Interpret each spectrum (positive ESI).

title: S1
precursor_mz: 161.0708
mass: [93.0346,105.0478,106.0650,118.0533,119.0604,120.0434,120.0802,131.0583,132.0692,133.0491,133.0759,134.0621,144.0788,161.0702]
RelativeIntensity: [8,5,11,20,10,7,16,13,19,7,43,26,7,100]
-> Best ion formula, uncertain: C9H9N2O+. The call may need more than this one scan. Retention 4.2 min.

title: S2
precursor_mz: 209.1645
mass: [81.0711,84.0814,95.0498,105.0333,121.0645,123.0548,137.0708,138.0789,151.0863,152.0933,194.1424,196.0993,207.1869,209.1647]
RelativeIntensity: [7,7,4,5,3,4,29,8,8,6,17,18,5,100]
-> Ion C12H21N2O+, likely [M+H]+ of C12H20N2O; structure open. (p = 0.77). Retention 4.2 min.
Annotated peaks: m/z 84.0814 C5H10N+ loss of C7H11NO; m/z 95.0498 C6H7O+ loss of C6H14N2; m/z 105.0333 C7H5O+ loss of C5H16N2; m/z 121.0645 C8H9O+ loss of C4H12N2; m/z 123.0548 C6H7N2O+ loss of C6H14; m/z 137.0708 C7H9N2O+ loss of C5H12; m/z 138.0789 C7H10N2O+•; m/z 151.0863 C8H11N2O+ loss of C4H10; m/z 194.1424 C11H18N2O+•; m/z 209.1647 C12H21N2O+ (precursor)
Structure candidates for C12H20N2O [M+H]+, most likely first: 0.15 5-Isobutyl-2-isopropyl-3-methoxypyrazine, COc1nc(CC(C)C)cnc1C(C)C; 0.12 5-sec-Butyl-2-isopropyl-3-methoxypyrazine, CCC(C)c1cnc(C(C)C)c(OC)n1; 0.04 3,6-Di-sec-butyl-2(1H)-pyrazinone, CCC(C)c1cnc(C(C)CC)c(=O)[nH]1; 0.69 none of these

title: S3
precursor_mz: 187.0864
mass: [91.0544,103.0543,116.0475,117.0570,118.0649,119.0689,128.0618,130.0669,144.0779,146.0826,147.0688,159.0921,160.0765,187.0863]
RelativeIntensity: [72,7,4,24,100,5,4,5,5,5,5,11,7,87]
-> Ion C11H11N2O+, likely [M+H]+ of C11H10N2O; structure open. (p = 0.89). Retention 4.2 min.
Annotated peaks: m/z 91.0544 C7H7+ loss of C4H4N2O; m/z 103.0543 C8H7+ loss of C3H4N2O; m/z 117.0570 C8H7N+•; m/z 118.0649 C8H8N+ loss of C3H3NO; m/z 159.0921 C10H11N2+ loss of CO; m/z 160.0765 C10H10NO+ loss of HCN; m/z 187.0863 C11H11N2O+ (precursor)
Structure candidates for C11H10N2O [M+H]+, most likely first: 0.28 4-benzylidene-2-methyl-1H-imidazol-5-one, CC1=NC(=Cc2ccccc2)C(=O)N1; 0.72 none of these

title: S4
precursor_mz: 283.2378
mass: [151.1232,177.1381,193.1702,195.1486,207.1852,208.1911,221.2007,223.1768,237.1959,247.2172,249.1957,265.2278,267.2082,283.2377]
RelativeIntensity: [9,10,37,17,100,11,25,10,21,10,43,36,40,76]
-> Best ion formula, uncertain: C16H31N2O2+. (p = 0.55). Retention 4.2 min.
Annotated peaks: m/z 151.1232 C9H15N2+ loss of C7H16O2; m/z 193.1702 C12H21N2+ loss of C4H10O2; m/z 195.1486 C11H19N2O+ loss of C5H12O; m/z 207.1852 C13H23N2+ loss of C3H8O2; m/z 221.2007 C14H25N2+ loss of C2H6O2; m/z 237.1959 C14H25N2O+ loss of C2H6O; m/z 247.2172 C16H27N2+ loss of 2 H2O; m/z 249.1957 C15H25N2O+ loss of CH6O; m/z 265.2278 C16H29N2O+ loss of H2O; m/z 283.2377 C16H31N2O2+ (precursor)

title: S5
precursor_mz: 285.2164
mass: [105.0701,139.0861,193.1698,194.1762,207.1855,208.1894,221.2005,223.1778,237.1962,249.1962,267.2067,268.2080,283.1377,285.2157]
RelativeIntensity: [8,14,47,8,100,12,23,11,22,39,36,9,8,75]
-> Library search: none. Ranked ion formulas (unconfirmed): C15H29N2O3+ (61% of fragment height). The first would be C15H28N2O3 as [M+H]+. If C15H29N2O3+: assigned ions: 267.2067 C15H27N2O2+, 249.1962 C15H25N2O+, 237.1962 C14H25N2O+, 221.2005 C14H25N2+, 207.1855 C13H23N2+, 193.1698 C12H21N2+, 139.0861 C7H11N2O+, 105.0701 C8H9+. Neutral losses: H2O to 267.2067, 2 H2O to 249.1962, CH2O2 + H2O to 221.2005. Retention 4.3 min.

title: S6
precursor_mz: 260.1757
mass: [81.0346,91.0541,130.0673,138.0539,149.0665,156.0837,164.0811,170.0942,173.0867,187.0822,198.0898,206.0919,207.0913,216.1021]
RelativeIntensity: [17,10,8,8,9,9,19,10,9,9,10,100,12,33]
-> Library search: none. No confident formula. Low-mass fragments fit 91.0541 C7H7+. Retention 4.3 min.

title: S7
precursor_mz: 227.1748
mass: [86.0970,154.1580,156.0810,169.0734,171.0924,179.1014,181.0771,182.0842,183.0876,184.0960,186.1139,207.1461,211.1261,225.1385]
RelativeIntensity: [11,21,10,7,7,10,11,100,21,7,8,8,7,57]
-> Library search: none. No confident formula. Low-mass fragments fit 86.0970 C5H12N+. Retention 4.3 min.

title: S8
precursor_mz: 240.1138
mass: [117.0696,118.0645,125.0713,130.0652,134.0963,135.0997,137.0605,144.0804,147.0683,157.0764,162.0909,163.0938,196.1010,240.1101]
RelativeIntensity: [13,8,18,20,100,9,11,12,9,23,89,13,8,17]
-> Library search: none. Ranked ion formulas (unconfirmed): C14H14N3O+ (63% of fragment height). Low-mass fragments fit 157.0764 C10H9N2+, 144.0804 C10H10N+, 134.0963 C9H12N+, 130.0652 C9H8N+, 117.0696 C9H9+. Often a marker: 130.0652 (indole methylene); isomers are possible. Retention 4.3 min.

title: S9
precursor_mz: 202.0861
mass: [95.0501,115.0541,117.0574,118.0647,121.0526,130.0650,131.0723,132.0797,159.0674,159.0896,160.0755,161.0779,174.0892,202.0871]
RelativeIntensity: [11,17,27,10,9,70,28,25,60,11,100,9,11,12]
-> Ion C12H12NO2+, likely [M+H]+ of C12H11NO2; structure open. (p = 0.82). Retention 4.3 min.
Annotated peaks: m/z 95.0501 C6H7O+ loss of C6H5NO; m/z 115.0541 C9H7+ loss of C3H5NO2; m/z 117.0574 C8H7N+•; m/z 118.0647 C8H8N+ loss of C4H4O2; m/z 130.0650 C9H8N+ loss of C3H4O2; m/z 131.0723 C9H9N+•; m/z 159.0674 C10H9NO+•; m/z 160.0755 C10H10NO+ loss of C2H2O; m/z 202.0871 C12H12NO2+ (precursor)
Structure candidates for C12H11NO2 [M+H]+, most likely first: 0.12 2-(2-oxopropyl)-1H-quinolin-4-one, CC(=O)Cc1cc(=O)c2ccccc2[nH]1; 0.88 none of these

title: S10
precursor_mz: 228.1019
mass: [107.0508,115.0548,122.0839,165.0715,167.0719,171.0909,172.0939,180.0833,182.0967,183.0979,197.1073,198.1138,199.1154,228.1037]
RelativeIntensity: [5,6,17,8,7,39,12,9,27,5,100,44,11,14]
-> Best ion formula, uncertain: C14H14NO2+. Much of the strong signal is not assigned to this ion. Retention 4.5 min.

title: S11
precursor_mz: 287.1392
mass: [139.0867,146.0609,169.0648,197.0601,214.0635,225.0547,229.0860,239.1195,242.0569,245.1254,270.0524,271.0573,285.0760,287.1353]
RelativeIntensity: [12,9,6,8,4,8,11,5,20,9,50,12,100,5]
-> Best ion formula, uncertain: C16H19N2O3+. Much of the strong signal is not assigned to this ion. Retention 4.5 min.

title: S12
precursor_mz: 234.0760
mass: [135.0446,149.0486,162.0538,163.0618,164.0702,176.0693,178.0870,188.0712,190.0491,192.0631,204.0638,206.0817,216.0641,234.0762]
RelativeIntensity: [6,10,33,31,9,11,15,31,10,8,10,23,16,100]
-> Best ion formula, uncertain: C12H12NO4+. Retention 4.5 min.

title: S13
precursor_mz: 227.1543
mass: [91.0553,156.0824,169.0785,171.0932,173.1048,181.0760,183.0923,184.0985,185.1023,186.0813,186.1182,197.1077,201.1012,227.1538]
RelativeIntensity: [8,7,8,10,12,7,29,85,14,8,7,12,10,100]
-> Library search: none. No confident formula. Retention 4.5 min.

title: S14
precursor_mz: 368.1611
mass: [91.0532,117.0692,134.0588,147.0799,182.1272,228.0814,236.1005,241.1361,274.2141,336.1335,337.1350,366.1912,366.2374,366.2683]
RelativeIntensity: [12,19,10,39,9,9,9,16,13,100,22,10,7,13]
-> Ion C20H22N3O4+, likely [M+H]+ of C20H21N3O4; structure open. (p = 0.77). Retention 4.6 min.
Annotated peaks: m/z 117.0692 C9H9+; m/z 147.0799 C10H11O+; m/z 228.0814 C17H10N+ loss of C3H12N2O4; m/z 336.1335 C19H18N3O3+ loss of CH4O

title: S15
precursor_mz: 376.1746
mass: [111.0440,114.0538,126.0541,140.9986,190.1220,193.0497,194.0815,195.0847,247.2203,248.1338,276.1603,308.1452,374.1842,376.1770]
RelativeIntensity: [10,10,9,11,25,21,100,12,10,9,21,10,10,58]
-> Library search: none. No confident formula. Low-mass fragments fit 111.0440 C6H7O2+. Retention 4.6 min.

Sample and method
Source given for the study: food metagenome
Acquired on: maXis
This injection: material: food; method: C18 reverse phase, positive ESI, maXis Impact HD; extract: ethanol-water
Data set: GFOP - Food - Plate1-26;28
Accession: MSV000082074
